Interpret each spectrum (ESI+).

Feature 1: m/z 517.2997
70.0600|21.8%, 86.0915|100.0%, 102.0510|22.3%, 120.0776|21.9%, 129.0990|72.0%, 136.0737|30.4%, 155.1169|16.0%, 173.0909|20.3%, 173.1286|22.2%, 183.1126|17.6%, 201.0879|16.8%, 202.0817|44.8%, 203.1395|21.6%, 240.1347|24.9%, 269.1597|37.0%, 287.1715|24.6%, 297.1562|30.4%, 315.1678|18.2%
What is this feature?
C22H41N6O8+; most likely C22H40N6O8 as [M+H]+. No structure assigned. This scan alone may not settle the call. Estimated probability 0.84. Retention time: 205 s.
Peak assignments: 155.1169 = C8H15N2O+ | 173.0909 = C7H13N2O3+ | 173.1286 = C8H17N2O2+ | 183.1126 = C9H15N2O2+ | 201.0879 = C9H9N6+ | 202.0817 = C7H12N3O4+ | 203.1395 = C9H19N2O3+ | 287.1715 = C12H23N4O4+ | 315.1678 = C15H25NO6+•

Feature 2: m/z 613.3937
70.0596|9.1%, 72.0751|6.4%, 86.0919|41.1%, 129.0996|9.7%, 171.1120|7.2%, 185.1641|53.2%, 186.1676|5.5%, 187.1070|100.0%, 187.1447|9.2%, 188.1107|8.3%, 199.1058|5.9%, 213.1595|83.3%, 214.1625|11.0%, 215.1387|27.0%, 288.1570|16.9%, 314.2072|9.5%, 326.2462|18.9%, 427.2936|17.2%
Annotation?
C29H53N6O8+; most likely C29H52N6O8 as [M+H]+. No structure assigned. Likely class: Polypeptides. Estimated probability 0.87. Retention time: 231 s.
Peak assignments: 171.1120 = C8H15N2O2+ | 185.1641 = C10H21N2O+ | 187.1070 = C8H15N2O3+ | 187.1447 = C9H19N2O2+ | 213.1595 = C11H21N2O2+ | 314.2072 = C15H28N3O4+ | 326.2462 = C22H32NO+ | 427.2936 = C26H39N2O3+

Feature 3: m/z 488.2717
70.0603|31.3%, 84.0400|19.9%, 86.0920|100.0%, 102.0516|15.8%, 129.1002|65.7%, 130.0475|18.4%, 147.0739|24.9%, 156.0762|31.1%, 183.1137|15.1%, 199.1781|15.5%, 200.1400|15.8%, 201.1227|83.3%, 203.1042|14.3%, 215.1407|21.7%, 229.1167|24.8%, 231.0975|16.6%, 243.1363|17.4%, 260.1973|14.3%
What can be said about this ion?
C21H38N5O8+; most likely C21H37N5O8 as [M+H]+. No structure assigned. This scan alone may not settle the call. Estimated probability 0.73. Retention time: 201 s.
Peak assignments: 156.0762 = C6H10N3O2+ | 203.1042 = C11H13N3O+• | 229.1167 = C10H17N2O4+ | 231.0975 = C9H15N2O5+ | 243.1363 = C16H19O2+

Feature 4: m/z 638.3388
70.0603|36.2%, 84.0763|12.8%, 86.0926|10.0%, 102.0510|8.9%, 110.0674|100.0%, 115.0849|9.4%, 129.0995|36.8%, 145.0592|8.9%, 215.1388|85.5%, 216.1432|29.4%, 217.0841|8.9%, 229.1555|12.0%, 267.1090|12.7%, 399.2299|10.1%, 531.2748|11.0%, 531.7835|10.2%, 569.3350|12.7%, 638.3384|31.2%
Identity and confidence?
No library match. Formula: undetermined. Small ions: 145.0592 C5H9N2O3+. Retention time: 202 s.

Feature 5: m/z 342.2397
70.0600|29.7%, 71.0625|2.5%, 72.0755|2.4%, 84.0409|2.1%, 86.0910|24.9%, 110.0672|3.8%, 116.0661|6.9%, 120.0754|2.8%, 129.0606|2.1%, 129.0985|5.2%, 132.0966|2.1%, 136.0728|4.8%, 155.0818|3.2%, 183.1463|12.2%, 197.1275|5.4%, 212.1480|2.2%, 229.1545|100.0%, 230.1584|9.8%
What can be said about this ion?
[M+H]+ of C17H31N3O4; probably diprotin A, CCC(C)C(N)C(=O)N1CCCC1C(=O)NC(C(=O)O)C(C)CC or a near isomer. Likely class: Carboxylic acids and derivatives. Estimated probability 0.90. Retention time: 221 s.
Peak assignments: 197.1275 = C10H17N2O2+ | 229.1545 = C11H21N2O3+
Ranked candidates for C17H31N3O4 [M+H]+: 0.20 diprotin A, CCC(C)C(N)C(=O)N1CCCC1C(=O)NC(C(=O)O)C(C)CC | 0.05 Leu-Pro-Ile, CCC(C)C(NC(=O)C1CCCN1C(=O)C(N)CC(C)C)C(=O)O | 0.05 Ile-Pro-Leu, CCC(C)C(N)C(=O)N1CCCC1C(=O)NC(CC(C)C)C(=O)O | 0.70 not listed

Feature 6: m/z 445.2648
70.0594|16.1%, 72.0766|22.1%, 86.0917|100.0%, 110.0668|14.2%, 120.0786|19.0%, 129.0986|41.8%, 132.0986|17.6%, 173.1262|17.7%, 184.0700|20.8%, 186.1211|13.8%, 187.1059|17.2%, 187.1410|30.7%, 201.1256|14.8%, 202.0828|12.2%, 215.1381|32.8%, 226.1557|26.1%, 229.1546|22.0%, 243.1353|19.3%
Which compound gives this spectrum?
Best ion formula, uncertain: C20H37N4O7+. This scan alone may not settle the call. Retention time: 212 s.

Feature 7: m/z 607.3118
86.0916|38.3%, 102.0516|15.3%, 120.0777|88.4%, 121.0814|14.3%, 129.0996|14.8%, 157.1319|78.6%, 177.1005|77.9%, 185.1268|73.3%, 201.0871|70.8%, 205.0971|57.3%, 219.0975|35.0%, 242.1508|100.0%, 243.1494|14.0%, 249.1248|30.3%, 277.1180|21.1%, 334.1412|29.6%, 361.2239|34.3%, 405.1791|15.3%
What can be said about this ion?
C28H43N6O9+; most likely C28H42N6O9 as [M+H]+. No structure assigned. Estimated probability 0.81. Retention time: 232 s.
Peak assignments: 205.0971 = C11H13N2O2+ | 243.1494 = C15H19N2O+ | 249.1248 = C16H15N3+• | 405.1791 = C21H27NO7+•
Ranked candidates for C28H42N6O9 [M+H]+: 0.11 CC(C)CC(NC(=O)C(C)N)C(=O)NCC(=O)NC(Cc1ccccc1)C(=O)NC(CCC(=O)O)C(=O)NC(C)C(=O)O (in silico) | 0.89 not listed

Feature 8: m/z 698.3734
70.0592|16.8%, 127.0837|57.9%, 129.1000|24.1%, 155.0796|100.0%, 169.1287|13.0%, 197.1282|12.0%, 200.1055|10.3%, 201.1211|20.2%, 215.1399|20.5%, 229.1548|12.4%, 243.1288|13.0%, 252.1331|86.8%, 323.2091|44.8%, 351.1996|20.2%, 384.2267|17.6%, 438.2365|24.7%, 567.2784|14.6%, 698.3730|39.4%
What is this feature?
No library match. Formula: undetermined. Retention time: 220 s.

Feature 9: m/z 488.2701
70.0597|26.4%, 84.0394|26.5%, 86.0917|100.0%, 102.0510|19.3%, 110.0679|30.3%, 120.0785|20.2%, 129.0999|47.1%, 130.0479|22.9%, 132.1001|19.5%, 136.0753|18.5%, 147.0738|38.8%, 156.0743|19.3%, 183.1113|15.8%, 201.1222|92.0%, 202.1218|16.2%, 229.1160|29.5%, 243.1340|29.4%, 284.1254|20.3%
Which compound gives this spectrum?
Best ion formula, uncertain: C21H38N5O8+. This scan alone may not settle the call. Estimated probability 0.69. Retention time: 203 s.
Peak assignments: 183.1113 = C9H15N2O2+ | 202.1218 = C13H16NO+ | 243.1340 = C11H19N2O4+ | 284.1254 = C14H20O6+•

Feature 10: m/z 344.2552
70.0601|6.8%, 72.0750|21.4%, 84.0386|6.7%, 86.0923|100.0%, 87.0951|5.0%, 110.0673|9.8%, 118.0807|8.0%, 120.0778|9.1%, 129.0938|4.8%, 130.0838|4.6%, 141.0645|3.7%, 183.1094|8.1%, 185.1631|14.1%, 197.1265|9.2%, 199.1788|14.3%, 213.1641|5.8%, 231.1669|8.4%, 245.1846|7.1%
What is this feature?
Best ion formula, uncertain: C17H34N3O4+. Some main peaks are unassigned, so the spectrum may be mixed. Retention time: 228 s.

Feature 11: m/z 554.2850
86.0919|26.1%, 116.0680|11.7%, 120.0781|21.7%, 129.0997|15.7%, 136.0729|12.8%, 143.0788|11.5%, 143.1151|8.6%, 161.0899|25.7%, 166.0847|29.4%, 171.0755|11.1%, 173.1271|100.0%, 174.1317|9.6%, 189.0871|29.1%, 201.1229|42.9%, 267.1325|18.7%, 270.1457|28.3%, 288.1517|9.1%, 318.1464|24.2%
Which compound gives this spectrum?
C25H40N5O9+; most likely C25H39N5O9 as [M+H]+. No structure assigned. Estimated probability 0.86. Retention time: 218 s.
Peak assignments: 171.0755 = C7H11N2O3+ | 173.1271 = C8H17N2O2+ | 189.0871 = C7H13N2O4+ | 267.1325 = C13H19N2O4+ | 288.1517 = C7H22N5O7+ | 318.1464 = C18H22O5+•
Ranked candidates for C25H39N5O9 [M+H]+: 0.07 CC(C)CC(NC(=O)C(N)CO)C(=O)NC(CO)C(=O)NC(C(=O)NC(Cc1ccccc1)C(=O)O)C(C)O (in silico) | 0.04 CCC(C)C(NC(=O)C(N)CO)C(=O)NC(CO)C(=O)NC(C(=O)NC(Cc1ccccc1)C(=O)O)C(C)O (in silico) | 0.89 not listed

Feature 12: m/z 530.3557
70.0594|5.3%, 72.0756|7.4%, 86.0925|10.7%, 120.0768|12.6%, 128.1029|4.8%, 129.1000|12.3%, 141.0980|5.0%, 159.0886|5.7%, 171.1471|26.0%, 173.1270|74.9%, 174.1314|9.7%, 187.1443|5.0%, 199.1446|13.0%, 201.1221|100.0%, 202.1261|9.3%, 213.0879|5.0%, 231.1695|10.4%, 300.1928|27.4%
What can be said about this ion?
Best ion formula, uncertain: C25H48N5O7+. Estimated probability 0.65. Retention time: 244 s.
Peak assignments: 173.1270 = C8H17N2O2+ | 187.1443 = C9H19N2O2+ | 199.1446 = C10H19N2O2+ | 231.1695 = C11H23N2O3+

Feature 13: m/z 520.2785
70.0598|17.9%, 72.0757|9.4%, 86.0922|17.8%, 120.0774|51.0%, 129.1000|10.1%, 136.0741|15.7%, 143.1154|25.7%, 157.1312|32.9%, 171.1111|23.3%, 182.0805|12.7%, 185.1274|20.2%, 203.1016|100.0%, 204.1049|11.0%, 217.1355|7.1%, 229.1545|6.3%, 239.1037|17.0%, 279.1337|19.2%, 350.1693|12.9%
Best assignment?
Best ion formula, uncertain: C25H38N5O7+. Estimated probability 0.71. Retention time: 210 s.
Peak assignments: 182.0805 = C9H12NO3+ | 185.1274 = C9H17N2O2+ | 203.1016 = C8H15N2O4+ | 229.1545 = C11H21N2O3+ | 239.1037 = C14H13N3O+• | 279.1337 = C14H19N2O4+ | 350.1693 = C17H24N3O5+

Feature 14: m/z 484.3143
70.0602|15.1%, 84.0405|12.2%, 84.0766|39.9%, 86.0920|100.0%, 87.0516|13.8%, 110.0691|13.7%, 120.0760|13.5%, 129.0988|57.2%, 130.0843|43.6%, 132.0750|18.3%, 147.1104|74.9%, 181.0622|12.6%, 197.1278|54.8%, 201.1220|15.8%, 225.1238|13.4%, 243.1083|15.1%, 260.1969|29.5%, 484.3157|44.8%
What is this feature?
C23H42N5O6+; most likely C23H41N5O6 as [M+H]+. No structure assigned. Retention time: 213 s.

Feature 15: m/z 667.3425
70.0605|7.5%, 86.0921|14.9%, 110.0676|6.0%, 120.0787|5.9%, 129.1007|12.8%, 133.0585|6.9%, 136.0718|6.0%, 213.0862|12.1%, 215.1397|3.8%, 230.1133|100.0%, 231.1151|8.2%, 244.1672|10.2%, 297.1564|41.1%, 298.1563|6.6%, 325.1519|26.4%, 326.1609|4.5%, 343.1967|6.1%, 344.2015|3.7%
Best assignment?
Best ion formula, uncertain: C29H47N8O10+. Estimated probability 0.54. Retention time: 214 s.
Peak assignments: 298.1563 = C22H20N+

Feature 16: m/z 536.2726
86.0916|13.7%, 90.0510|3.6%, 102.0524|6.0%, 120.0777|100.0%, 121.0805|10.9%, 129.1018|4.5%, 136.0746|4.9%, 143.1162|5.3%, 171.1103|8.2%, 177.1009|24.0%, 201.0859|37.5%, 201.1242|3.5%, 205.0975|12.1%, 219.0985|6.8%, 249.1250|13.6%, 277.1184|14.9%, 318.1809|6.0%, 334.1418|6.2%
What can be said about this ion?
C25H38N5O8+; most likely C25H37N5O8 as [M+H]+. No structure assigned. Estimated probability 0.79. Retention time: 227 s.
Peak assignments: 177.1009 = C10H13N2O+ | 201.0859 = C8H13N2O4+ | 205.0975 = C11H13N2O2+ | 277.1184 = C14H17N2O4+ | 318.1809 = C17H24N3O3+

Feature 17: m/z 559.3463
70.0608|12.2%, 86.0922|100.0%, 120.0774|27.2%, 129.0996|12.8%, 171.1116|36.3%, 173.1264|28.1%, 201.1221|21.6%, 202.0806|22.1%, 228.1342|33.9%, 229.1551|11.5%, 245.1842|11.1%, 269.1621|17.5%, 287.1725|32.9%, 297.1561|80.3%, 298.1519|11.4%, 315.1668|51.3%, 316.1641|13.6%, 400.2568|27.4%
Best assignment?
C25H47N6O8+; most likely C25H46N6O8 as [M+H]+. No structure assigned. Likely class: Carboxylic acids and derivatives. Estimated probability 0.94. Retention time: 239 s.
Peak assignments: 171.1116 = C8H15N2O2+ | 202.0806 = C7H12N3O4+ | 228.1342 = C10H18N3O3+ | 229.1551 = C11H21N2O3+ | 245.1842 = C12H25N2O3+ | 316.1641 = C14H24N2O6+•

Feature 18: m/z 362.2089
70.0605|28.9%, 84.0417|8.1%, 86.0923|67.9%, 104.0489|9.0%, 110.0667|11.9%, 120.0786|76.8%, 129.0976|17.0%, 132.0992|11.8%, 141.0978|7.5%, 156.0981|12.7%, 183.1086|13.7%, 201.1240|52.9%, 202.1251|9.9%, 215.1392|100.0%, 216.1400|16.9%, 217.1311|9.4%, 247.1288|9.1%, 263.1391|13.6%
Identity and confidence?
Tentatively Phe-Pro-Val, CC(C)C(NC(=O)C1CCCN1C(=O)C(N)Cc1ccccc1)C(=O)O or a related isomer (C19H27N3O4, [M+H]+). Estimated probability 0.61. Retention time: 216 s.
Peak assignments: 104.0489 = C7H6N+ | 263.1391 = C14H19N2O3+ loss of C5H9NO
Ranked candidates for C19H27N3O4 [M+H]+: 0.61 Phe-Pro-Val, CC(C)C(NC(=O)C1CCCN1C(=O)C(N)Cc1ccccc1)C(=O)O | 0.39 not listed

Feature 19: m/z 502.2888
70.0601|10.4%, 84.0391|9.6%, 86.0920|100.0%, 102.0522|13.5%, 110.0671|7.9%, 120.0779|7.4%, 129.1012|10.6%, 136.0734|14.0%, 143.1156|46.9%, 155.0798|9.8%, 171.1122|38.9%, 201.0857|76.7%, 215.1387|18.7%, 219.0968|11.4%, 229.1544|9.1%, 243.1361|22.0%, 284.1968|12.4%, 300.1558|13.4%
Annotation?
C22H40N5O8+; most likely C22H39N5O8 as [M+H]+. No structure assigned. Estimated probability 0.76. Retention time: 213 s.
Peak assignments: 171.1122 = C8H15N2O2+ | 201.0857 = C8H13N2O4+ | 219.0968 = C8H15N2O5+ | 229.1544 = C11H21N2O3+ | 284.1968 = C14H26N3O3+

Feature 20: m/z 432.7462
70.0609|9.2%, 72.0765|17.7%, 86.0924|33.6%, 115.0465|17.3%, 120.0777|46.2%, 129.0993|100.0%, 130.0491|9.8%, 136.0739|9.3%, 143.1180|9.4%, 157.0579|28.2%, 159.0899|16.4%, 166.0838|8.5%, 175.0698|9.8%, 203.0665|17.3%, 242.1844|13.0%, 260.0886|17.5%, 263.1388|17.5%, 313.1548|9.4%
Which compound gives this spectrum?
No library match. Formula: undetermined. Small ions: 143.1180 C7H15N2O+, 130.0491 C5H8NO3+. Retention time: 245 s.

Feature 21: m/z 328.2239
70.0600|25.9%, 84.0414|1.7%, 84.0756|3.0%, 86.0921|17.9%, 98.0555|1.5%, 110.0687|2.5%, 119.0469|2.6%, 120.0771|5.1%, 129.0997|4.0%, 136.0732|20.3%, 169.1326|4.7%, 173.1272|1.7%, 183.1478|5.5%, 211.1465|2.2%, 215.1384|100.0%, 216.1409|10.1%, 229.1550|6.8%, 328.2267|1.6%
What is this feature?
Tentatively Ile-Pro-Val, CCC(C)C(N)C(=O)N1CCCC1C(=O)NC(C(=O)O)C(C)C or a related isomer (C16H29N3O4, [M+H]+). Estimated probability 0.52. Retention time: 196 s.
Peak assignments: 169.1326 = C9H17N2O+ | 183.1478 = C10H19N2O+ | 229.1550 = C11H21N2O3+ loss of C5H9NO
Ranked candidates for C16H29N3O4 [M+H]+: 0.27 Ile-Pro-Val, CCC(C)C(N)C(=O)N1CCCC1C(=O)NC(C(=O)O)C(C)C | 0.13 Leu-Pro-Val, CC(C)CC(N)C(=O)N1CCCC1C(=O)NC(C(=O)O)C(C)C | 0.60 not listed

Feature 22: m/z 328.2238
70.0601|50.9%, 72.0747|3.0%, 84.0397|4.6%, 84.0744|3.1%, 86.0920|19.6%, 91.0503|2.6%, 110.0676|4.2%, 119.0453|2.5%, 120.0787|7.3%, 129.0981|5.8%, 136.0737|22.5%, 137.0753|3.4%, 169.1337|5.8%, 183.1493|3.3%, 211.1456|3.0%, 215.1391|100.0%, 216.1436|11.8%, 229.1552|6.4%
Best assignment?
Tentatively Ile-Pro-Val, CCC(C)C(N)C(=O)N1CCCC1C(=O)NC(C(=O)O)C(C)C or a related isomer (C16H29N3O4, [M+H]+). Estimated probability 0.52. Retention time: 197 s.
Peak assignments: 169.1337 = C9H17N2O+ | 229.1552 = C11H21N2O3+ loss of C5H9NO
Ranked candidates for C16H29N3O4 [M+H]+: 0.27 Ile-Pro-Val, CCC(C)C(N)C(=O)N1CCCC1C(=O)NC(C(=O)O)C(C)C | 0.13 Leu-Pro-Val, CC(C)CC(N)C(=O)N1CCCC1C(=O)NC(C(=O)O)C(C)C | 0.60 not listed

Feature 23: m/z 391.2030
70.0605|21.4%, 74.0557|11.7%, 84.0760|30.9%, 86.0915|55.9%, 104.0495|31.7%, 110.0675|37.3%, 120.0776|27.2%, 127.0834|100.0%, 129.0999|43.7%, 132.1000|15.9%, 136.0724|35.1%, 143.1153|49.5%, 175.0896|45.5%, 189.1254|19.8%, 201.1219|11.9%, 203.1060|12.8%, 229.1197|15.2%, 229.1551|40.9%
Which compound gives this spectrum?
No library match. Formula: undetermined. Small ions: 104.0495 C7H6N+. Retention time: 204 s.

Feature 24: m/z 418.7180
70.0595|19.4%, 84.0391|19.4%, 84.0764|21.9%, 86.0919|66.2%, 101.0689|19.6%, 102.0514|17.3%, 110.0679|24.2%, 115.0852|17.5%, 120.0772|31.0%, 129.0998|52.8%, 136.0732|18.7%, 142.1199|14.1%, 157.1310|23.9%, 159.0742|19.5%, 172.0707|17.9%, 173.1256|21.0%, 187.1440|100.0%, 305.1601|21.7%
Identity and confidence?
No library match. Formula: undetermined. Small ions: 115.0852 C5H11N2O+. Retention time: 195 s.

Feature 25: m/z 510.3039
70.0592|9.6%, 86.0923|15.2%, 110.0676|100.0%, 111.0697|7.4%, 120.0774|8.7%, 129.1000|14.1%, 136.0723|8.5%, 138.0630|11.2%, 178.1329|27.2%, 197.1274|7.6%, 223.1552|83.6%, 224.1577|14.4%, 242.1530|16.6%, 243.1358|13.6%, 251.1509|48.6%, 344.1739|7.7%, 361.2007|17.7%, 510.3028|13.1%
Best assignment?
C23H40N7O6+; most likely C23H39N7O6 as [M+H]+. No structure assigned. Estimated probability 0.74. Retention time: 201 s.
Peak assignments: 178.1329 = C10H16N3+ | 197.1274 = C10H17N2O2+ | 223.1552 = C11H19N4O+ | 242.1530 = C16H20NO+ | 510.3028 = C23H40N7O6+ (precursor)

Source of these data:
Organism: Homo sapiens
Mass spectrometer: maXis
Extract: ethyl acetate and methanol
Material: sputum
Method: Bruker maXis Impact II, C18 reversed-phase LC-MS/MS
Clinical group: cystic fibrosis
Data set: Longitudinal CF Sputum Samples
